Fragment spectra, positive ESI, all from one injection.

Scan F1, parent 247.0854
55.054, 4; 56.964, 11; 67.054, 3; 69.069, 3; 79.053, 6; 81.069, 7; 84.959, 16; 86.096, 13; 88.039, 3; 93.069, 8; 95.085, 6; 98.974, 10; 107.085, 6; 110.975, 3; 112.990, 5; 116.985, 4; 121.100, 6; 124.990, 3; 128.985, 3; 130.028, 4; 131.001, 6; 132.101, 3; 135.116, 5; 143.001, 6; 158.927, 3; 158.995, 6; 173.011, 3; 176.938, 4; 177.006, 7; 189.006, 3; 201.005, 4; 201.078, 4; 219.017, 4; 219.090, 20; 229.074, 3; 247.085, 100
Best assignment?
Precursor loses H2O to 229.074, CO to 219.090, CH2O2 to 201.078. By mass alone: 95.085 C7H11+, 93.069 C7H9+, 86.096 C5H12N+, 81.069 C6H9+, 79.053 C6H7+. Commonly read as 86.096 (leucine or isoleucine immonium), though other structures fit. Formula: undetermined. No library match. Observed at 389 s.

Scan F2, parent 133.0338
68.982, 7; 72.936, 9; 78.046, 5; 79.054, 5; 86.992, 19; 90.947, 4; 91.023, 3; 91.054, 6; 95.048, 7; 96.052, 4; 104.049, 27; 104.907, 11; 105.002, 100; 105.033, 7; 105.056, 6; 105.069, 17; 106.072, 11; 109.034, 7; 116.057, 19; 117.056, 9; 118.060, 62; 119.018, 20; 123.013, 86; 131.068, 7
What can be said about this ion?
Reads as magnesium adduct ion (MgC3H9O4+). (p = 0.69). Observed at 391 s.

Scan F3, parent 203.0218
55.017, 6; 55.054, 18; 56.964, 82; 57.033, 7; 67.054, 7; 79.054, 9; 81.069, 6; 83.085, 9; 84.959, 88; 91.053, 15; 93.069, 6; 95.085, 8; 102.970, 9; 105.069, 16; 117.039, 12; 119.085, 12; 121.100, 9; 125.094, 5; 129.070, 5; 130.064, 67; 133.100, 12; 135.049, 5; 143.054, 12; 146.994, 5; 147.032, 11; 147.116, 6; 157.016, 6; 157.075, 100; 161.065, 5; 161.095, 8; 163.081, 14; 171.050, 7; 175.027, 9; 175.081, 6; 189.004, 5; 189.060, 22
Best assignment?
Reads as calcium adduct ion (CaC6H11O5+). A better scan would help confirm this. (p = 0.86). Observed at 391 s.

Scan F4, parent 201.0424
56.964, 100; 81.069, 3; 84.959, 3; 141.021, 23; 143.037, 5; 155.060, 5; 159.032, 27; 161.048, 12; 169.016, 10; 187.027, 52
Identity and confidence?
Reads as calcium adduct ion (CaC7H13O4+). (p = 0.81). Observed at 392 s.

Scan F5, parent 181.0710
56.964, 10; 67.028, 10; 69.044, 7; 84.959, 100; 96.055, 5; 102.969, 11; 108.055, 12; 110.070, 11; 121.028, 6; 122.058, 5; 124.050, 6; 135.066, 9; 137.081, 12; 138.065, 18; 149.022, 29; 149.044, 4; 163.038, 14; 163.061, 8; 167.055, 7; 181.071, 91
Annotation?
Precursor loses HNCO to 138.065, CO2 to 137.081. Composition C7H9N4O2+; not identified further. A better scan would help confirm this. Observed at 389 s.

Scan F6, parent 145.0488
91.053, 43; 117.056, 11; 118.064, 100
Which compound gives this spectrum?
Tentative composition C6H9O4+. A better scan would help confirm this. Some main peaks are unassigned, so the spectrum may be mixed. Observed at 390 s.

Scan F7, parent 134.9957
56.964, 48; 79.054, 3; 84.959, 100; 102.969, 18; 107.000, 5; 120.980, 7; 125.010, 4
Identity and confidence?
Reads as calcium adduct ion (CaC2H7O4+). (p = 0.78). Observed at 390 s.

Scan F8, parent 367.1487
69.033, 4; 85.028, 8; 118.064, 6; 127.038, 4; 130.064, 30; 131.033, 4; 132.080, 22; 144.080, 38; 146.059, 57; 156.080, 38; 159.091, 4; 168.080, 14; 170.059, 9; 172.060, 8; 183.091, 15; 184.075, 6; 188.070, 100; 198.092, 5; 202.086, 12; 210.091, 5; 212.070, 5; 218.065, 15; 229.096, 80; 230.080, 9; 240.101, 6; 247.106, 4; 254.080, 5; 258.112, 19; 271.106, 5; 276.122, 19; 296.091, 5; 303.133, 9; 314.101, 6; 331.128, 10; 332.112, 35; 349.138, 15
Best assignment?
[M+H]+ of C17H22N2O7, probably 1-beta-D-Glucopyranosyl-L-tryptophan, NC(Cc1cn(C2OC(CO)C(O)C(O)C2O)c2ccccc12)C(=O)O. Likely class: Nucleoside and nucleotide analogues. (p = 0.70). Observed at 391 s.
Possible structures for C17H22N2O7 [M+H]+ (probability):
1-beta-D-Glucopyranosyl-L-tryptophan, NC(Cc1cn(C2OC(CO)C(O)C(O)C2O)c2ccccc12)C(=O)O 0.70
Tryptophan 2-C-mannoside, NC(Cc1c(C2OC(CO)C(O)C(O)C2O)[nH]c2ccccc12)C(=O)O 0.09
other 0.21

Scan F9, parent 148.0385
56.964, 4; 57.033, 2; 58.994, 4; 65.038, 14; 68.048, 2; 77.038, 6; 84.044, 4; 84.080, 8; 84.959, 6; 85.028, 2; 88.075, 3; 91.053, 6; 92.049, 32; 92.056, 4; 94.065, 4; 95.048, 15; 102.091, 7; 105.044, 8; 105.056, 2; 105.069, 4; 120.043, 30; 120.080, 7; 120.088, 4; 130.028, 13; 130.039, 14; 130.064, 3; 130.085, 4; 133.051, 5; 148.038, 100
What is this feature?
Precursor loses H2O to 130.028, CO to 120.043. Fragments: 120.043 C7H6NO+, 92.049 C6H6N+, 65.038 C5H5+. C8H6NO2+; most likely C8H5NO2 as [M+H]+. No structure assigned. Observed at 390 s.

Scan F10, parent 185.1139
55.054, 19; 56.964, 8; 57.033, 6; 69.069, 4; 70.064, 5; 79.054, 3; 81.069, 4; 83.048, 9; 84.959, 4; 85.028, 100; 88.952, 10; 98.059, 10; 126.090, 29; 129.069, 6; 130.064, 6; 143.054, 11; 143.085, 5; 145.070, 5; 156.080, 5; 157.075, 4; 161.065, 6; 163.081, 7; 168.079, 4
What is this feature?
By mass alone: 126.090 C7H12NO+. Formula: undetermined. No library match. Observed at 391 s.

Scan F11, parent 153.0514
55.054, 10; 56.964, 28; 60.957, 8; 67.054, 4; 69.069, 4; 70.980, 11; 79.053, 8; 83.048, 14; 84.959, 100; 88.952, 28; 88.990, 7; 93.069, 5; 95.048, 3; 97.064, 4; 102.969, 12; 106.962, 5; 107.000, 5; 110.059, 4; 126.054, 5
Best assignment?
Tentative composition C6H10NaO3+. Some main peaks are unassigned, so the spectrum may be mixed. Observed at 391 s.

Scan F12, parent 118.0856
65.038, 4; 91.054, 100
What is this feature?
Composition C5H12NO2+; not identified further. Observed at 391 s.

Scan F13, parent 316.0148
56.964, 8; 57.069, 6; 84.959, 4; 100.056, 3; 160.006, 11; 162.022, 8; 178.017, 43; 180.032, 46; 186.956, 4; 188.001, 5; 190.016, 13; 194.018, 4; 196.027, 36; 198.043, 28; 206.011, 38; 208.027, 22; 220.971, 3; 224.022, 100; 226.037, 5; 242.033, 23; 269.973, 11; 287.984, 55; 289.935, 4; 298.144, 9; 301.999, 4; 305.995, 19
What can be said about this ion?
Precursor loses C2H6O to 269.973. By mass alone: 57.069 C4H9+. Formula: undetermined. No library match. Observed at 389 s.

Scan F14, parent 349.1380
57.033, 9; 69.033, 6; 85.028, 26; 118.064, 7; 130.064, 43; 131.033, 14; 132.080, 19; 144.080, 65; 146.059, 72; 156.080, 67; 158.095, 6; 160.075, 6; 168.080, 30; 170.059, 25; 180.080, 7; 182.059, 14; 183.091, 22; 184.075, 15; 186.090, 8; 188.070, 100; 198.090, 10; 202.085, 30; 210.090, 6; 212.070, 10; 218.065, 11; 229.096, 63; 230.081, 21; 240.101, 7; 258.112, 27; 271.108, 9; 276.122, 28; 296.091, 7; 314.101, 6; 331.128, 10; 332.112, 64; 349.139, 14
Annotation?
Precursor loses C8H13NO5 to 146.059. C17H21N2O6+; most likely C17H20N2O6 as [M+H]+. No structure assigned. (p = 0.84). Observed at 391 s.

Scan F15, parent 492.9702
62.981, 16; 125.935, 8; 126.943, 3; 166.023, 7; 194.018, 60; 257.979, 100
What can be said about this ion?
Likely inorganic or metal-containing ion. (p = 0.80). Observed at 388 s.

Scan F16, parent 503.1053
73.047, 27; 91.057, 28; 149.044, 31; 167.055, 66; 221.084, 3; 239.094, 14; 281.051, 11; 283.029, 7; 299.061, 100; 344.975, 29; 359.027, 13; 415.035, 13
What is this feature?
By mass alone: 167.055 C6H7N4O2+, 149.044 C6H5N4O+. Formula: undetermined. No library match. Observed at 392 s.

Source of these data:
Organism: Homo sapiens
Instrument: Orbitrap Fusion Lumos
Extract: cold ethanol protein precipitation
Group: suite 1 material B
Material: plasma (NIST RM 8231 suite)
Method: C18 HSS T3, positive mode
Study: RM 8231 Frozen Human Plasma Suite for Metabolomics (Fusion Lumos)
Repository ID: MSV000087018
